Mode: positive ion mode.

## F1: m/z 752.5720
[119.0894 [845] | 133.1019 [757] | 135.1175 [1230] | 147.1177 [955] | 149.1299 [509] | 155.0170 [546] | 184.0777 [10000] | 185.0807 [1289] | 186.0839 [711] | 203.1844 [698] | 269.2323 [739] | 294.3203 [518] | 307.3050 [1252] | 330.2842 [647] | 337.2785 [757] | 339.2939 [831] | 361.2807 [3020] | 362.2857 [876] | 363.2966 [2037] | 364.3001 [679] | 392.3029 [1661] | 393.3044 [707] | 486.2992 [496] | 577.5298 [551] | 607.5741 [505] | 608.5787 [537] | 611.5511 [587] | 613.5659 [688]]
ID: Low-mass fragments fit 135.1175 C10H15+, 133.1019 C10H13+. Eluted at 18.9 min.

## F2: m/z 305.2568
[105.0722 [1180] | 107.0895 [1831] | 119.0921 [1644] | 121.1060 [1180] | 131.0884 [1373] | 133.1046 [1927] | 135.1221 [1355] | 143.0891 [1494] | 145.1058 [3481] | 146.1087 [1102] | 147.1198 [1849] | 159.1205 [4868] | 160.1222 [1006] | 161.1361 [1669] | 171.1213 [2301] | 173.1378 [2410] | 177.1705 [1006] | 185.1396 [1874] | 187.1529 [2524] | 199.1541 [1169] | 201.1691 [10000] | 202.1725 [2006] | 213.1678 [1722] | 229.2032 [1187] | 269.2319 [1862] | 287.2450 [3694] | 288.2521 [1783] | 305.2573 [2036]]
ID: Neutral losses: H2O to 287.2450. Eluted at 18.6 min.

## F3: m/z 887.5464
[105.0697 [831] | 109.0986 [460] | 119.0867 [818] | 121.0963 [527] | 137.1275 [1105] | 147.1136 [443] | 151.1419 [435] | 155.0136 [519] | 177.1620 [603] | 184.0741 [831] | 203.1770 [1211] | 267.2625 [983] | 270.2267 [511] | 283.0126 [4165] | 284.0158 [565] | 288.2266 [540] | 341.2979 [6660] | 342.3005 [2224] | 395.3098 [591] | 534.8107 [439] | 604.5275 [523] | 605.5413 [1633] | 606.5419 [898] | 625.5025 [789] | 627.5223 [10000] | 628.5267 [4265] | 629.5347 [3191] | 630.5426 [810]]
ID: Low-mass fragments fit 121.0963 C4H13N2O2+, 105.0697 C8H9+. Eluted at 15.5 min.

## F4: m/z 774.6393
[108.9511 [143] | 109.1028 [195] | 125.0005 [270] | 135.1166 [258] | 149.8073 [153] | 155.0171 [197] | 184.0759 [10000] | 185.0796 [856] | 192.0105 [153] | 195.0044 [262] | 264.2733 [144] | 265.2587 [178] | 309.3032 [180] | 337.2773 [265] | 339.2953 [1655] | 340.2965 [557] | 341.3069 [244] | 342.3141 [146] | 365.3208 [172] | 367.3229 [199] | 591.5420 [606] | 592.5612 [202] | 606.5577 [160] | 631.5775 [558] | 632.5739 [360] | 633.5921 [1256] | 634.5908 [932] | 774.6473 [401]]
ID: Probably PC O-36:1, C44H88NO7P, as [M+H]+. Eluted at 18.8 min.
Peak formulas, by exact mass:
591.5420 C35H76O4P+
631.5775 C38H80O4P+
633.5921 C38H82O4P+
634.5908 C37H81NO4P+

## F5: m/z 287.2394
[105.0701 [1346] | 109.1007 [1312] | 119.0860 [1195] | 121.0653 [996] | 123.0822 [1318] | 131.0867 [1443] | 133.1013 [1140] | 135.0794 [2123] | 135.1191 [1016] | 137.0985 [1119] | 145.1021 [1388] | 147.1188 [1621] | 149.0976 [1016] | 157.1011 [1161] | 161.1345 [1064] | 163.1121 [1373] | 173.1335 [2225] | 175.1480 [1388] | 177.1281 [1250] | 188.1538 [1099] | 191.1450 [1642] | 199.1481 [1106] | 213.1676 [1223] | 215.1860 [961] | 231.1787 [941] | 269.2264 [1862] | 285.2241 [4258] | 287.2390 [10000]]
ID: Low-mass fragments fit 163.1121 C11H15O+, 133.1013 C10H13+, 121.0653 C8H9O+, 119.0860 C9H11+, 105.0701 C8H9+. Eluted at 18.8 min.

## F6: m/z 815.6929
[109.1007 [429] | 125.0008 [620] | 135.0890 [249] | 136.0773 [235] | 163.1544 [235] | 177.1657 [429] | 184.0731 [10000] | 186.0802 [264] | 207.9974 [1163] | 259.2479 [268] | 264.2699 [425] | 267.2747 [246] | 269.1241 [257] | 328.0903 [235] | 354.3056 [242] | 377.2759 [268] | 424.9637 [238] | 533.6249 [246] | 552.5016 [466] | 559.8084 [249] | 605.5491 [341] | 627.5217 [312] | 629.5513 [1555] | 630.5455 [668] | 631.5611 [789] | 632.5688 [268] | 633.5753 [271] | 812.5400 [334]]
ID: C47H96N2O6P+; most likely C47H95N2O6P as [M+H]+. No structure assigned. Eluted at 18.1 min.
Peak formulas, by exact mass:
109.1007 C8H13+
125.0008 C2H6O4P+
264.2699 C18H34N+

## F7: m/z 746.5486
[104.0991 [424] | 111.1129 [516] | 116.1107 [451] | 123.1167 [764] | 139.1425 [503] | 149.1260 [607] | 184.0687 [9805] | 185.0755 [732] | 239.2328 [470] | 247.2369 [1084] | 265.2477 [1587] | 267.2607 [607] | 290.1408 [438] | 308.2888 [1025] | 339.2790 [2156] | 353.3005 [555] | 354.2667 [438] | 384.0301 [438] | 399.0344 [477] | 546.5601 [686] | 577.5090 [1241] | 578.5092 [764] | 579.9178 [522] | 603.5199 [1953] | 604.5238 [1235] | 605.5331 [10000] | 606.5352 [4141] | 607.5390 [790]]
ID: Neutral losses: C2H8NO4P to 605.5331. Low-mass fragments fit 123.1167 C9H15+. Eluted at 19.3 min.

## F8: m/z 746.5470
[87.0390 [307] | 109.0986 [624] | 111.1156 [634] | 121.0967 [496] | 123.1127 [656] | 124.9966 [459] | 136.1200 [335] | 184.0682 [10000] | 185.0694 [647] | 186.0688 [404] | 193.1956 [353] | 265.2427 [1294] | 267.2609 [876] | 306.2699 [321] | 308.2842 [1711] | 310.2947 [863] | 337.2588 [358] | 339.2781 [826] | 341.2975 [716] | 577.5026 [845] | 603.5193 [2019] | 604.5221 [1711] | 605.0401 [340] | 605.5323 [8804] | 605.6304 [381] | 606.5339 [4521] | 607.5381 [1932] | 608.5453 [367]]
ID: Neutral losses: C2H8NO4P to 605.5323. Low-mass fragments fit 111.1156 C8H15+. Eluted at 15.4 min.

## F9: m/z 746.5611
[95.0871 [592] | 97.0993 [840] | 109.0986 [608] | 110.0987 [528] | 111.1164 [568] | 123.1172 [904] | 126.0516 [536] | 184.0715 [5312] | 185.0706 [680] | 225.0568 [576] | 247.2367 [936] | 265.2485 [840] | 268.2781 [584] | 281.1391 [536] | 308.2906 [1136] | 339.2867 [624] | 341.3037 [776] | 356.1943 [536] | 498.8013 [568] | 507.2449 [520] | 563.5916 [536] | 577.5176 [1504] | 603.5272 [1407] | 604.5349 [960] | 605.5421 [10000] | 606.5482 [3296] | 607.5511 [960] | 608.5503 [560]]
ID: Ion formula probably C41H81NO8P+. Likely class: Glycerophospholipids. This scan alone may not settle the call. Eluted at 18.3 min.
Peak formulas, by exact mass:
111.1164 C8H15+
123.1172 C9H15+
281.1391 C15H21O5+
339.2867 C21H39O3+
341.3037 C21H41O3+
577.5176 C37H69O4+

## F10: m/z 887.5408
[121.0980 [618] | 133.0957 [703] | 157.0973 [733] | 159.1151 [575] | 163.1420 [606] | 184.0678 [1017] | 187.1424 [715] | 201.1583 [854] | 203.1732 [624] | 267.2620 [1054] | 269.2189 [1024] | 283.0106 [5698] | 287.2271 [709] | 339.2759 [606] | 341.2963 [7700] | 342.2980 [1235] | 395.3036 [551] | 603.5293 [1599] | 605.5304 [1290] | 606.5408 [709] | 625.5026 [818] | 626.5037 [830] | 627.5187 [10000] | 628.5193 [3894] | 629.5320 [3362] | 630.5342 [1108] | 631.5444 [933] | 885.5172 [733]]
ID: Low-mass fragments fit 133.0957 C5H13N2O2+. Eluted at 19.3 min.

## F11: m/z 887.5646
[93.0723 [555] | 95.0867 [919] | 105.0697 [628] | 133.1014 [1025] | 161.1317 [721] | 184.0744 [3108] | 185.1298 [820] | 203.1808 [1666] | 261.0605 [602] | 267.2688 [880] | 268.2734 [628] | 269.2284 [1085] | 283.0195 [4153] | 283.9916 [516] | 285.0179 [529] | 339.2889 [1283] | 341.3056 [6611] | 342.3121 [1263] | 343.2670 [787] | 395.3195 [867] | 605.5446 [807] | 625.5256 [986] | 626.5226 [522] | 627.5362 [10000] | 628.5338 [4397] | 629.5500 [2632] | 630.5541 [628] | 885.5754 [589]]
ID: Low-mass fragments fit 161.1317 C12H17+, 133.1014 C10H13+, 105.0697 C8H9+. Eluted at 15.0 min.

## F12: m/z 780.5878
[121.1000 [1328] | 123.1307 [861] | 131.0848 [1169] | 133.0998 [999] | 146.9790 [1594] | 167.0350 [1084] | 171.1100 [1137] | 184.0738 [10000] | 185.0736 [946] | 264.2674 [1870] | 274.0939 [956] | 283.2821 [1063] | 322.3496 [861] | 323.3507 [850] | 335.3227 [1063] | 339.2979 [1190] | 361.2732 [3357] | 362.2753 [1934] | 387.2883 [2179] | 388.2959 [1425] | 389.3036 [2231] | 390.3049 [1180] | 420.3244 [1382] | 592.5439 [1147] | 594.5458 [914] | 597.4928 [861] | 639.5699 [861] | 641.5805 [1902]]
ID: Ion formula probably C45H83NO7P+. Eluted at 15.2 min.
Peak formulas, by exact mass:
121.1000 C9H13+
131.0848 C10H11+
133.0998 C10H13+
264.2674 C18H34N+
361.2732 C23H37O3+
387.2883 C25H39O3+
389.3036 C25H41O3+
594.5458 C37H72NO4+
639.5699 C43H75O3+

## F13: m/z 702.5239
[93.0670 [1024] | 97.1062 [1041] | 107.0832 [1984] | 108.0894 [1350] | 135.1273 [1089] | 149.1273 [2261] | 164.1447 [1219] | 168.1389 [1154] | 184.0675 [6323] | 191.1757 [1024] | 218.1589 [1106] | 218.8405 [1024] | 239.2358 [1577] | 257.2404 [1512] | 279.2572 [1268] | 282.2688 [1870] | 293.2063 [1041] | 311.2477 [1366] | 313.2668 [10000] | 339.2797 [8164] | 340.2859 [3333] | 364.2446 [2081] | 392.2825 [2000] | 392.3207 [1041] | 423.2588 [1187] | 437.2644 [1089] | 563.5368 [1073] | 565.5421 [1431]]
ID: Low-mass fragments fit 168.1389 C10H18NO+, 149.1273 C6H17N2O2+. Eluted at 18.9 min.

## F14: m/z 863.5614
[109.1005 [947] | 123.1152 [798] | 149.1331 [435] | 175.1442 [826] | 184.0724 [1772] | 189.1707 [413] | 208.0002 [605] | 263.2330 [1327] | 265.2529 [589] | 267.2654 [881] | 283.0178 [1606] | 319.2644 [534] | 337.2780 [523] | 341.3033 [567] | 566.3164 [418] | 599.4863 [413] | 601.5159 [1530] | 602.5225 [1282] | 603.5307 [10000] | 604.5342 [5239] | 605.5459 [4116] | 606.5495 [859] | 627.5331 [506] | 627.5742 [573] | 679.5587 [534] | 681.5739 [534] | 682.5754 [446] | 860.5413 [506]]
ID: C45H84O13P+; most likely C45H83O13P as [M+H]+. No structure assigned. Eluted at 15.5 min.
Peak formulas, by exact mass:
109.1005 C8H13+
123.1152 C9H15+
149.1331 C11H17+
265.2529 C18H33O+
267.2654 C18H35O+
319.2644 C21H35O2+
341.3033 C21H41O3+
599.4863 C35H67O7+
601.5159 C39H69O4+
603.5307 C39H71O4+
605.5459 C39H73O4+
627.5331 C41H71O4+
627.5742 C42H75O3+
679.5587 C38H80O7P+

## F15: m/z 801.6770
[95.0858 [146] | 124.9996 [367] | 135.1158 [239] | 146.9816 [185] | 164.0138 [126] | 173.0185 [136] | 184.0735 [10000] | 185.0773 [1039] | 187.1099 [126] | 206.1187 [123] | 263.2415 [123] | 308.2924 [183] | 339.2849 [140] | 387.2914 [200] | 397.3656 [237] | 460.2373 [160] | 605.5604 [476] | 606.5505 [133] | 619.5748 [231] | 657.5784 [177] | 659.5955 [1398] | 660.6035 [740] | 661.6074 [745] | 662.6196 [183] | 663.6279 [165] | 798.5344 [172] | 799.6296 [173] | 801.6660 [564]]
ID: Probably SM 41:1;O2, C46H93N2O6P, as [M+H]+. Eluted at 18.9 min.
Peak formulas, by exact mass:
660.6035 C39H83NO4P+

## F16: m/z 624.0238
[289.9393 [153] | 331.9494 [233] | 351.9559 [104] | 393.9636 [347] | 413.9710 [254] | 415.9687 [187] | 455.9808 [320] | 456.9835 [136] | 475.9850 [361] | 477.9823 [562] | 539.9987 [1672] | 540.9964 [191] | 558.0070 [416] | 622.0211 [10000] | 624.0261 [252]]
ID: Reads as inorganic or metal-containing ion. Eluted at 19.0 min.

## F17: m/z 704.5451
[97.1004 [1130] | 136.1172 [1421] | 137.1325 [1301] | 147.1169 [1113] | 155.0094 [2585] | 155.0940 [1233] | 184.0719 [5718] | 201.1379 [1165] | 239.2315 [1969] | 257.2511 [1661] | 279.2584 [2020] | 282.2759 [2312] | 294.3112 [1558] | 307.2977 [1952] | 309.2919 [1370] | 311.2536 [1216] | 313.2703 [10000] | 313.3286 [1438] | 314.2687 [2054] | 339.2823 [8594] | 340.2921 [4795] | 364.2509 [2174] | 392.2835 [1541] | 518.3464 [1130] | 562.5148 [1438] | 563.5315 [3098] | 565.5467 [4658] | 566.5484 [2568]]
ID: Low-mass fragments fit 147.1169 C11H15+, 137.1325 C10H17+, 97.1004 C7H13+. Eluted at 19.0 min.

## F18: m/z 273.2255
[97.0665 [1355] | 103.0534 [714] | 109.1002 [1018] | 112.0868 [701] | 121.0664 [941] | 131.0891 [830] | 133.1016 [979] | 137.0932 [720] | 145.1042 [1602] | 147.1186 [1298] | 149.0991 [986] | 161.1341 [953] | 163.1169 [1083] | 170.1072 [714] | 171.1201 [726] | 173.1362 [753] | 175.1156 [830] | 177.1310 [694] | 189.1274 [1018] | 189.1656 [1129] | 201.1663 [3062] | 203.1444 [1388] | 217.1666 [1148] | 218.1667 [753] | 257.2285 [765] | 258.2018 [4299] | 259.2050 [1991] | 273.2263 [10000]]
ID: No annotation. Eluted at 18.8 min.

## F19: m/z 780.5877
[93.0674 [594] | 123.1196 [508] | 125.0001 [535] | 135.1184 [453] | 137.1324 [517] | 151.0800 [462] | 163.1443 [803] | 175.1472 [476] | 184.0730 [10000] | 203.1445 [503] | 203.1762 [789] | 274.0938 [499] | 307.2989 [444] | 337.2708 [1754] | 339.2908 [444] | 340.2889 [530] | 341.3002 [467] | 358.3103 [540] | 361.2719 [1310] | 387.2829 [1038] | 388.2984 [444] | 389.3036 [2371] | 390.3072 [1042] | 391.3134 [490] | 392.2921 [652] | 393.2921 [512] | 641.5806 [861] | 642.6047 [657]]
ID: Ion formula probably C45H83NO7P+. Likely class: Glycerophospholipids. Eluted at 18.9 min.
Peak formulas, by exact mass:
125.0001 C2H6O4P+
137.1324 C10H17+
175.1472 C13H19+
307.2989 C21H39O+
337.2708 C21H37O3+
358.3103 C24H40NO+
361.2719 C23H37O3+
389.3036 C25H41O3+

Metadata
MS platform: maXis
Run type: blank
Method: aqueous extract, maXis
Dataset: Human dataset
